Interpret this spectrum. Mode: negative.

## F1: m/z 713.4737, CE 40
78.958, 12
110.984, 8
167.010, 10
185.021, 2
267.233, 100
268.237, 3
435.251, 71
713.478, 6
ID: Ion formula probably C39H70O9P-. Retention time: 624 s.
Peak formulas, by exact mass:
- 713.478: C39H70O9P- (precursor)
- 435.251: C21H40O7P-
- 267.233: C17H31O2-
- 167.010: C4H8O5P-
- 110.984: CH4O4P-
- 78.958: O3P-

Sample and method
Organism or sample type: Edwardsiella tarda
Instrument: Agilent 6470A
Preparation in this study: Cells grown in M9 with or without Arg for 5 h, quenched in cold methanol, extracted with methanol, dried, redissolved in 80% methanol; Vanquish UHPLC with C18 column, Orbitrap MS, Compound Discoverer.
Sample: treatment: control (no arginine); material: Bacterial cells; strain: ATCC 15947; medium: M9 minimal medium; time: 5 h
Study: Impact of Exogenous Arginine Addition on the Bacterial Metabolome
